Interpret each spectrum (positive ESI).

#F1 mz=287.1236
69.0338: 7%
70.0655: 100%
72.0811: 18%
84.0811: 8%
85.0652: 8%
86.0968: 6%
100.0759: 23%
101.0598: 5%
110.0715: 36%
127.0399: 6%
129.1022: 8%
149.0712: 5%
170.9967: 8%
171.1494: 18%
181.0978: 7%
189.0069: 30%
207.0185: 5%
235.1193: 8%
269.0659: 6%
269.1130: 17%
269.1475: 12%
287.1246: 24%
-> Precursor loses H2O to 269.1130. Small ions: 129.1022 C6H13N2O+, 110.0715 C5H8N3+, 100.0759 C5H10NO+, 85.0652 C5H9O+, 84.0811 C5H10N+, 72.0811 C4H10N+, 70.0655 C4H8N+, 69.0338 C4H5O+. No formula scored well. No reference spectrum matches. Retention time: 0.4 min.

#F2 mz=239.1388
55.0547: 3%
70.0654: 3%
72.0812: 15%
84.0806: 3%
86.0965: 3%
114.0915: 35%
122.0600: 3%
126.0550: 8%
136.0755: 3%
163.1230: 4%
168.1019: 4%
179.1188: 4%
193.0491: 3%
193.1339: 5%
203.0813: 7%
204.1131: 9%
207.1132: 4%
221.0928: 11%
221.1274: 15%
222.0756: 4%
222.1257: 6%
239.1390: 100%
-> Precursor loses H2O to 221.1274, CH4O to 207.1132, CH2O2 to 193.1339, C2H4O2 to 179.1188. Assigned ions: 126.0550 C6H8NO2+, 114.0915 C6H12NO+, 72.0812 C4H10N+. Tentative composition C12H19N2O3+. Retention time: 0.5 min.

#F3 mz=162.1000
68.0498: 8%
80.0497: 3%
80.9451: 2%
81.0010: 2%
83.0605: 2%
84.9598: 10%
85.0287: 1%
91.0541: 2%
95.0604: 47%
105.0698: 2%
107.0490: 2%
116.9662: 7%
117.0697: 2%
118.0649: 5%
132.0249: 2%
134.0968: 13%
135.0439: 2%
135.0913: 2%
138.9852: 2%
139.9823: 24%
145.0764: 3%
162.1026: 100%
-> Peaks explained: 95.0604 C5H7N2+, 68.0498 C4H6N+. Ion C9H12N3+, likely [M+H]+ of C9H11N3; structure open. Retention time: 0.6 min.

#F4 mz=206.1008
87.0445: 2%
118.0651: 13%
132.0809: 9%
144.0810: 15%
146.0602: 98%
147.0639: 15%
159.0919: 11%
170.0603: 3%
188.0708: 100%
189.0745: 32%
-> [M+H]+ of C11H12N2O2; best candidate, uncertain: Tryptophan, NC(Cc1c[nH]c2ccccc12)C(=O)O. Class: Indoles and derivatives. What was isolated is the M+1 isotope of that ion. Retention time: 0.9 min.

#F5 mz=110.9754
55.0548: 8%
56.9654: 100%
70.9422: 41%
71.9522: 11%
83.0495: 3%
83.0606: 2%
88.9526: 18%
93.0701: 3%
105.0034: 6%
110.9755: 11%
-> Reads as inorganic or metal-containing ion. Retention time: 2.0 min.

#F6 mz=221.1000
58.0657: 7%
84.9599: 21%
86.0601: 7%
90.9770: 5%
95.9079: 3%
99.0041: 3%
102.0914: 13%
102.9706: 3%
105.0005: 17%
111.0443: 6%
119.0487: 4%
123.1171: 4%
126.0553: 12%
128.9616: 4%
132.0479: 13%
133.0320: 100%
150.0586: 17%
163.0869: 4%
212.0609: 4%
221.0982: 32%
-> Small ions: 126.0553 C6H8NO2+, 102.0914 C5H12NO+, 86.0601 C4H8NO+, 58.0657 C3H8N+. No formula scored well. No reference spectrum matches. Retention time: 2.2 min.

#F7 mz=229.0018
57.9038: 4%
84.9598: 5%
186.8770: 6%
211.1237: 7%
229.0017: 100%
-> Reads as inorganic or metal-containing ion. Retention time: 2.2 min.

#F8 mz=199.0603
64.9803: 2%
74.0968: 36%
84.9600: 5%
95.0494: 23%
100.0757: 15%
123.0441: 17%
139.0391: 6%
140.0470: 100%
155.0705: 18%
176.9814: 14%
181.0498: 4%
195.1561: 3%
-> Precursor loses CO2 to 155.0705. Peaks explained: 155.0705 C8H11O3+, 95.0494 C6H7O+. [M+H]+ of C9H10O5, probably Syringic acid, COc1cc(C(=O)O)cc(OC)c1O. Class: Benzene and substituted derivatives. Retention time: 2.2 min.
Candidates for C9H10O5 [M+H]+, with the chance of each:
- Syringic acid, COc1cc(C(=O)O)cc(OC)c1O (77%)
- 3-Hydroxy-4,5-dimethoxybenzoic acid, COc1cc(C(=O)O)cc(O)c1OC (5%)
- none of these (18%)

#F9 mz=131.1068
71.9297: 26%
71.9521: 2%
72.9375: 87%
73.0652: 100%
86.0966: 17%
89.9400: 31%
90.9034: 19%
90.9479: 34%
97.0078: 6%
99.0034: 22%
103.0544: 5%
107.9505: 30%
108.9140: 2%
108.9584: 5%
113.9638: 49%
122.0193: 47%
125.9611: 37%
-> Small ions: 86.0966 C5H12N+, 73.0652 C4H9O+. No formula scored well. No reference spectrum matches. Retention time: 2.9 min.

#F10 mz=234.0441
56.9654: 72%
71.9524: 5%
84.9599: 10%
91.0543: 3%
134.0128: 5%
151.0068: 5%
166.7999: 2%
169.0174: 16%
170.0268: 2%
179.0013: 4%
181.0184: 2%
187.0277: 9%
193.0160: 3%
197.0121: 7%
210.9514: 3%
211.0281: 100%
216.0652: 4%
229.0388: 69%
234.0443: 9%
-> Reads as calcium adduct ion (CaC10H12NO3+). Retention time: 3.0 min.

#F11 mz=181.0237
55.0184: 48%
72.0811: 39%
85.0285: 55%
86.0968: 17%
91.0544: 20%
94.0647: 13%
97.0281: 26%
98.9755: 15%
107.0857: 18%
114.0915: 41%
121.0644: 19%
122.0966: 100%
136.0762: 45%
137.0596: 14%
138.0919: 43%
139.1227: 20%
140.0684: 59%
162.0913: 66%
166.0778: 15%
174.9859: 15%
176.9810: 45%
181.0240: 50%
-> Small ions: 97.0281 C5H5O2+, 85.0285 C4H5O2+, 55.0184 C3H3O+. No formula scored well. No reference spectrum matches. Retention time: 3.0 min.

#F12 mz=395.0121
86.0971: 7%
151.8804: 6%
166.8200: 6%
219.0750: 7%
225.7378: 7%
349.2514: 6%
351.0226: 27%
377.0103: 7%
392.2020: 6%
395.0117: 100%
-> Precursor loses CO2 to 351.0226. Tentative composition C18H14Cl3N2O2+. Retention time: 3.0 min.

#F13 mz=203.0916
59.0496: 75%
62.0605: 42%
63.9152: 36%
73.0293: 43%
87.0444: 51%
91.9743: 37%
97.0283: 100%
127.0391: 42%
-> Fragment formulas: 127.0391 C6H7O3+, 97.0283 C5H5O2+, 87.0444 C4H7O2+, 73.0293 C3H5O2+, 59.0496 C3H7O+. Tentative composition C9H15O5+. Retention time: 4.3 min.
Candidates, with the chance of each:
- CC1COCC2OC=C(O)C(O)C2O1 as [M+H]+ (in silico) (12%)
- COC1OC2COC(C)OC2C2OC12 as [M+H]+ (8%)
- CC1COCC2OC(O)C(O)C(O)C2O1 as [M+H-H2O]+ (3%)
- none of these (77%)

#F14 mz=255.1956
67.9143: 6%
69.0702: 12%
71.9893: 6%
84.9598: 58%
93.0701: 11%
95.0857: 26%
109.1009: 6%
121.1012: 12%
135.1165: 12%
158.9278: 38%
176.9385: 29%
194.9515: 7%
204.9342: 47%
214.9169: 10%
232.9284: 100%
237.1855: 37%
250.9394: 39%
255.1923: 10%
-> Precursor loses H2O to 237.1855. Ion formula C15H27O3+; adduct and structure open. This scan alone may not settle the call. Much of the strong signal is not assigned to this ion. Retention time: 4.5 min.

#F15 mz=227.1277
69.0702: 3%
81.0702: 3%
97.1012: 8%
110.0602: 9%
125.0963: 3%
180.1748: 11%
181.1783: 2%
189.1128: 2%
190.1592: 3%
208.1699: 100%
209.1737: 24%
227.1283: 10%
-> Ion formula C12H19O4+; adduct and structure open. This scan alone may not settle the call. Much of the strong signal is not assigned to this ion. Retention time: 4.6 min.

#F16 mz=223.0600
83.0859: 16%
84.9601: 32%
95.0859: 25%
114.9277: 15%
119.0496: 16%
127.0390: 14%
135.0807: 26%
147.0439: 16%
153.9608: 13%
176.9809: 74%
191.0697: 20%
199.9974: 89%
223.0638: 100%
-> Small ions: 135.0807 C9H11O+, 127.0390 C6H7O3+, 95.0859 C7H11+, 83.0859 C6H11+. No formula scored well. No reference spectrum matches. Retention time: 4.7 min.

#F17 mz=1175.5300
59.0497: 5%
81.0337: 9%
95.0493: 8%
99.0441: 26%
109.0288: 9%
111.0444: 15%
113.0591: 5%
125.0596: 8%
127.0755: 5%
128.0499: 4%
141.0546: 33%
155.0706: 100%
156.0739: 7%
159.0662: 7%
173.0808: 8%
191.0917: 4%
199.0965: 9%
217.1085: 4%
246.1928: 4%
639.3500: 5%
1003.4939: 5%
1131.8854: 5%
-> Small ions: 155.0706 C8H11O3+, 141.0546 C7H9O3+, 125.0596 C7H9O2+, 111.0444 C6H7O2+, 109.0288 C6H5O2+, 99.0441 C5H7O2+, 95.0493 C6H7O+, 81.0337 C5H5O+. No formula scored well. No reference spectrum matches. Retention time: 4.9 min.

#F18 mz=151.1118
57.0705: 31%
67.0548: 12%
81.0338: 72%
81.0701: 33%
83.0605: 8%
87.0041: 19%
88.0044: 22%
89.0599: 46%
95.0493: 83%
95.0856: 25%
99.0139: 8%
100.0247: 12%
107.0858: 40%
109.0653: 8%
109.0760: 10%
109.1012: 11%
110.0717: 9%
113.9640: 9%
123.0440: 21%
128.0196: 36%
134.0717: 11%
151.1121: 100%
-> Precursor loses C2H2O to 109.1012, C4H8 to 95.0493. Tentative composition C10H15O+. Possibly formed in the source. Retention time: 6.0 min.

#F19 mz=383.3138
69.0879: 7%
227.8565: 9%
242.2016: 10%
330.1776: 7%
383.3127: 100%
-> Ion formula C21H44NaO4+; adduct and structure open. Another ion of the same compound would help confirm this. Retention time: 8.3 min.

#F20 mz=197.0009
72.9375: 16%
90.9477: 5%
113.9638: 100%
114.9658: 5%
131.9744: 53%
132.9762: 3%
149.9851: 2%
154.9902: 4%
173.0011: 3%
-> Reads as inorganic or metal-containing ion. Retention time: 12.1 min.

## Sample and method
Species: Homo sapiens
Mass spectrometer: Q Exactive
Study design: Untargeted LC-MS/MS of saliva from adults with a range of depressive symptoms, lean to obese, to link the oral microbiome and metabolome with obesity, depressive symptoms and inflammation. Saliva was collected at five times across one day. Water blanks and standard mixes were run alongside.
Extract: 80% methanol
Material: saliva
Time: 10:00 h
Study: SEED - Saliva Dataset
MassIVE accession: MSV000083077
